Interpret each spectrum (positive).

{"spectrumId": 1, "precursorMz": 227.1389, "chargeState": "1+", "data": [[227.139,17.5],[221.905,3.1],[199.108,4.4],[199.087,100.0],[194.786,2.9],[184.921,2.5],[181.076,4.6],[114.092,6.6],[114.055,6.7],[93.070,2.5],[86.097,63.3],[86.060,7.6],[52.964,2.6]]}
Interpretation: C11H19N2O3+; most likely C11H18N2O3 as [M+H]+. No structure assigned. RT 271 s.

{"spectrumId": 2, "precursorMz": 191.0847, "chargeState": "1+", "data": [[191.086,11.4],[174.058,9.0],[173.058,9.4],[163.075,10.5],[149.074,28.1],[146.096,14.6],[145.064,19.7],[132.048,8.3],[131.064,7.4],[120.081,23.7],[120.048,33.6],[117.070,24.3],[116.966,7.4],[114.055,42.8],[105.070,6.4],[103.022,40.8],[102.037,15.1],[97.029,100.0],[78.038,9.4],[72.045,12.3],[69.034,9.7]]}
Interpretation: C7H15N2O2S+; most likely C7H14N2O2S as [M+H]+. No structure assigned. RT 247 s.
Chance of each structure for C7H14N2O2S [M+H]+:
  S-[2-(3-aminopropanoylamino)ethyl] ethanethioate, CC(=O)SCCNC(=O)CCN: 0.44
  not listed: 0.56
Peak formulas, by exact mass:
  69.034 = C4H5O+ (C3H10N2OS lost)
  72.045 = C3H6NO+ (C4H9NOS lost)
  78.038 = C2H8NS+ (C5H7NO2 lost)
  97.029 = C5H5O2+ (C2H10N2S lost)
  102.037 = C4H8NS+ (C3H7NO2 lost)
  103.022 = C4H7OS+ (C3H8N2O lost)
  114.055 = C5H8NO2+ (C2H7NS lost)
  120.048 = C4H10NOS+ (C3H5NO lost)
  131.064 = C5H11N2S+ (C2H4O2 lost)
  132.048 = C5H10NOS+ (C2H5NO lost)
  149.074 = C5H13N2OS+ (C2H2O lost)
  174.058 = C7H12NO2S+ (NH3 lost)
  191.086 = C7H15N2O2S+ (precursor)

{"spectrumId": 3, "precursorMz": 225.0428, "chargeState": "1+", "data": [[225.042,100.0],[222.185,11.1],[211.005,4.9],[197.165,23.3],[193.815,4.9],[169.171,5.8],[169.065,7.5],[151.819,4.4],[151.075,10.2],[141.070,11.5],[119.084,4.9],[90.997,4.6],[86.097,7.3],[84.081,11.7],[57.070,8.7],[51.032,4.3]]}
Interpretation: By mass alone: 57.070 C4H9+. RT 294 s.

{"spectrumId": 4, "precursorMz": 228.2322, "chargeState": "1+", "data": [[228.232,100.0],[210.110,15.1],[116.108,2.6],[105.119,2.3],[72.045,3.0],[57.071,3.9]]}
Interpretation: C14H30NO+; most likely C14H29NO as [M+H]+. No structure assigned. RT 289 s.

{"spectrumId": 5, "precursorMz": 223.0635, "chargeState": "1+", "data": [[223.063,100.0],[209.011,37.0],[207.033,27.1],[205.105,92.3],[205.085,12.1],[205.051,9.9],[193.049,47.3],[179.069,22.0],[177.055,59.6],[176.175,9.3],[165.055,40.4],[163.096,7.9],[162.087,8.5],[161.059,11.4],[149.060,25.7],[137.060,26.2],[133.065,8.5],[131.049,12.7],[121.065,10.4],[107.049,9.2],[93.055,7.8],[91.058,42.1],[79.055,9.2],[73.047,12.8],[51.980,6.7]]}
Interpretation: By mass alone: 121.065 C8H9O+, 93.055 C3H9O3+, 79.055 C6H7+. RT 286 s.

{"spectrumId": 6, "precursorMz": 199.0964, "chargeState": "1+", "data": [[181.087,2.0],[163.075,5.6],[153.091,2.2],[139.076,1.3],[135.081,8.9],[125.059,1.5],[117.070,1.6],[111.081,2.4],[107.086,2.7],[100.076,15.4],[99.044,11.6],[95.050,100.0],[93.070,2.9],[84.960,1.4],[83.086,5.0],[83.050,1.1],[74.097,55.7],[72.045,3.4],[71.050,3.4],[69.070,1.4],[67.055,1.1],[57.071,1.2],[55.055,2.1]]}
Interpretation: C10H15O4+; most likely C10H14O4 as [M+H]+. No structure assigned. RT 242 s.
Peak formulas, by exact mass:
  83.086 = C6H11+ (C4H4O4 lost)
  95.050 = C6H7O+ (C4H8O3 lost)
  99.044 = C5H7O2+ (C5H8O2 lost)
  135.081 = C9H11O+ (CH2O2 + H2O lost)
  163.075 = C10H11O2+ (2 H2O lost)

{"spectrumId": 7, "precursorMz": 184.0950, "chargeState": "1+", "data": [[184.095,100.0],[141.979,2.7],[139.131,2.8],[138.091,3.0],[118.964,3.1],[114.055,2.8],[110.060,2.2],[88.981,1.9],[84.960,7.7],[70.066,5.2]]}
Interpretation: Neutral losses: CH2O2 to 138.091. By mass alone: 114.055 C5H8NO2+, 110.060 C6H8NO+, 70.066 C4H8N+. RT 262 s.

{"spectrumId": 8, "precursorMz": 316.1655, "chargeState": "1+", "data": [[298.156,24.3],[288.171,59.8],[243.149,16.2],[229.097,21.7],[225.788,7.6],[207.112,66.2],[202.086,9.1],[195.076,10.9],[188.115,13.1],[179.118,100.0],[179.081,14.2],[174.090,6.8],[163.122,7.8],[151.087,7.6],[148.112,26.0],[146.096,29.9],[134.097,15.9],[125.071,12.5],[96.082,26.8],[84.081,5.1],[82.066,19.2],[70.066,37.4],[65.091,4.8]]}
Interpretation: C17H22N3O3+; most likely C17H21N3O3 as [M+H]+. No structure assigned. RT 303 s.
Peak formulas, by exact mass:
  70.066 = C4H8N+
  82.066 = C5H8N+
  84.081 = C5H10N+
  96.082 = C6H10N+
  125.071 = C6H9N2O+ (C11H13NO2 lost)
  134.097 = C9H12N+ (C8H10N2O3 lost)
  146.096 = C10H12N+ (C7H10N2O3 lost)
  148.112 = C10H14N+ (C7H8N2O3 lost)
  151.087 = C8H11N2O+ (C9H11NO2 lost)
  163.122 = C10H15N2+ (C7H7NO3 lost)
  179.081 = C9H11N2O2+ (C8H11NO lost)
  179.118 = C10H15N2O+ (C7H7NO2 lost)
  195.076 = C9H11N2O3+ (C8H11N lost)
  202.086 = C12H12NO2+ (C5H10N2O lost)
  207.112 = C11H15N2O2+ (C6H7NO lost)
  229.097 = C13H13N2O2+ (C4H9NO lost)
  243.149 = C15H19N2O+ (C2H3NO2 lost)
  288.171 = C16H22N3O2+ (CO lost)
  298.156 = C17H20N3O2+ (H2O lost)

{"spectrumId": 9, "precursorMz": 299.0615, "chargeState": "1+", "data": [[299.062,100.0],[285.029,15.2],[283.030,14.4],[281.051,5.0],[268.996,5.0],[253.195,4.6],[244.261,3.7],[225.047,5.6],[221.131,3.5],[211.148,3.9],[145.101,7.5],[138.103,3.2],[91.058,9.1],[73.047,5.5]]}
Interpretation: Likely metal adduct ion. RT 241 s.

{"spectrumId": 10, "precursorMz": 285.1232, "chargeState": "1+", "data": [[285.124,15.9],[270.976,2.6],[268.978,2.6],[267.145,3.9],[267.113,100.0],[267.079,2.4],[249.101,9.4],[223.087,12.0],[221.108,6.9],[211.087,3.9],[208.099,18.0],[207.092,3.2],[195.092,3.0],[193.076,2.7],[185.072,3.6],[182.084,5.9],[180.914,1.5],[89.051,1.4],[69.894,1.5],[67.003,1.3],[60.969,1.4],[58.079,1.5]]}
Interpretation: Tentatively Fusarindole D, O=C(CCC(O)CO)c1nccc2c1[nH]c1ccccc12 or a related isomer (C16H16N2O3, [M+H]+). Likely class: Harmala alkaloids. RT 255 s.
Chance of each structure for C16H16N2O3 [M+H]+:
  Fusarindole D, O=C(CCC(O)CO)c1nccc2c1[nH]c1ccccc12: 0.31
  Fusarindole E, O=C(c1nccc2c1[nH]c1ccccc12)C(O)CCCO: 0.08
  CC(O)C(O)CC(=O)c1nccc2c1[nH]c1ccccc12 (in silico): 0.03
  not listed: 0.58
Peak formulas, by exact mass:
  208.099 = C14H12N2+•
  221.108 = C15H13N2+ (CH2O2 + H2O lost)
  223.087 = C14H11N2O+ (C2H6O2 lost)
  267.113 = C16H15N2O2+ (H2O lost)
  285.124 = C16H17N2O3+ (precursor)

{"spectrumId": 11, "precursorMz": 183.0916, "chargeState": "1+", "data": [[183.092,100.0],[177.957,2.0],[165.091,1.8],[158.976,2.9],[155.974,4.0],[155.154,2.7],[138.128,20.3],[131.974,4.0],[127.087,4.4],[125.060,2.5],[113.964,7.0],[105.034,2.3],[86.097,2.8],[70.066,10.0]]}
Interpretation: By mass alone: 125.060 C7H9O2+, 86.097 C5H12N+. RT 285 s.

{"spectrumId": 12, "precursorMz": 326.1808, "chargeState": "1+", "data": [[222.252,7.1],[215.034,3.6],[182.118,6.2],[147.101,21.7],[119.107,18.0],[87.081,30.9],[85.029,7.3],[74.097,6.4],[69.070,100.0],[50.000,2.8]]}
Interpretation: C13H28NO8+; most likely C13H24O8 as [M+NH4]+. No structure assigned. Likely class: Fatty Acyls. RT 295 s.
Peak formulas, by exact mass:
  69.070 = C5H9+
  85.029 = C4H5O2+
  87.081 = C5H11O+
  119.107 = C6H15O2+
  147.101 = C7H15O3+ (C6H13NO5 lost)
  182.118 = C10H16NO2+ (C3H12O6 lost)

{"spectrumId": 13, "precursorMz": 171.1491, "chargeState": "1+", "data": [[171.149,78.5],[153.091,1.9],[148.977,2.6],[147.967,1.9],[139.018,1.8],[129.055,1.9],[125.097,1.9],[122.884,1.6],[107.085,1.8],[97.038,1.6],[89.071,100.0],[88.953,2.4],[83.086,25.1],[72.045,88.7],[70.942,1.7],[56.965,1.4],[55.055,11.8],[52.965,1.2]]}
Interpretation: C9H19N2O+; most likely C9H18N2O as [M+H]+. No structure assigned. RT 241 s.
Chance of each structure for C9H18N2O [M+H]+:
  3-Cyclohexyl-1,1-dimethylurea, CN(C)C(=O)NC1CCCCC1: 0.28
  not listed: 0.72
Peak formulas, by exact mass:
  55.055 = C4H7+ (C5H12N2O lost)
  72.045 = C3H6NO+ (C6H13N lost)
  83.086 = C6H11+ (C3H8N2O lost)
  89.071 = C3H9N2O+ (C6H10 lost)
  171.149 = C9H19N2O+ (precursor)

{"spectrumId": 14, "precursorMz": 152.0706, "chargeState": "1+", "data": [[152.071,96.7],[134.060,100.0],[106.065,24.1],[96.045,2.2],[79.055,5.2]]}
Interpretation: C8H10NO2+; most likely C8H9NO2 as [M+H]+. No structure assigned. RT 286 s.
Peak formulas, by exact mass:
  79.055 = C6H7+ (C2H3NO2 lost)
  106.065 = C7H8N+ (CH2O2 lost)
  134.060 = C8H8NO+ (H2O lost)
  152.071 = C8H10NO2+ (precursor)

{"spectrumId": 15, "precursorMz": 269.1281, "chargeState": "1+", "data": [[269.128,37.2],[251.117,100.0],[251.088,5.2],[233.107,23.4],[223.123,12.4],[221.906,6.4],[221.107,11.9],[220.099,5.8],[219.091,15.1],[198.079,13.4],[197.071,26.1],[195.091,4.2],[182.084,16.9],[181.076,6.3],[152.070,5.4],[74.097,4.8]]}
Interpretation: Tentatively 5-(9H-pyrido[3,4-b]indol-1-yl)pent-2-ene-1,5-diol, OCC=CCC(O)c1nccc2c1[nH]c1ccccc12 or a related isomer (C16H16N2O2, [M+H]+). Likely class: Harmala alkaloids. RT 263 s.
Chance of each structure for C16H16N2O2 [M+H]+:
  5-(9H-pyrido[3,4-b]indol-1-yl)pent-2-ene-1,5-diol, OCC=CCC(O)c1nccc2c1[nH]c1ccccc12: 0.34
  C=C(CO)CC(O)c1nccc2c1[nH]c1ccccc12 (in silico): 0.05
  [(2R,5S)-5-(9H-pyrido[3,4-b]indol-1-yl)oxolan-2-yl]methanol, OCC1CCC(c2nccc3c2[nH]c2ccccc23)O1: 0.04
  not listed: 0.57
Peak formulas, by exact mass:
  181.076 = C12H9N2+ (C4H8O2 lost)
  182.084 = C12H10N2+•
  197.071 = C12H9N2O+ (C4H8O lost)
  198.079 = C12H10N2O+•
  219.091 = C15H11N2+ (CH6O2 lost)
  221.107 = C15H13N2+ (CH4O2 lost)
  223.123 = C15H15N2+ (CH2O2 lost)
  251.117 = C16H15N2O+ (H2O lost)
  269.128 = C16H17N2O2+ (precursor)

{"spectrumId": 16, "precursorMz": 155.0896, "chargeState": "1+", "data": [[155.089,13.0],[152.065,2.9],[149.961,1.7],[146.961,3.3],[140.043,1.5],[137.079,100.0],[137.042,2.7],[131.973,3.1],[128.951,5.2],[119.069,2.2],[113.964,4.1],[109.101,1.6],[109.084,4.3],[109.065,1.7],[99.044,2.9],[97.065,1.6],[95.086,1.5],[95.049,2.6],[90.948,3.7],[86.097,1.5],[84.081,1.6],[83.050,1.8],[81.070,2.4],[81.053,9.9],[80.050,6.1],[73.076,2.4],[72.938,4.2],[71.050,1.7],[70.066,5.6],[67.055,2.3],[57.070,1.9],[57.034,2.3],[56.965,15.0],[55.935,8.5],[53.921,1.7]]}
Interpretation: The ion is C8H12NO2+. The selected precursor is its M+1 isotope peak. RT 281 s.

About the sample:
Organism: Bacillus subtilis and Botrytis cinerea
Acquired on: Q Exactive HF
Sample metadata: treatment: co-culture; method: native metabolomics, Q Exactive HF
Project: 20220712- Native metabolomics
Keywords: Interaction, soil, antagonism
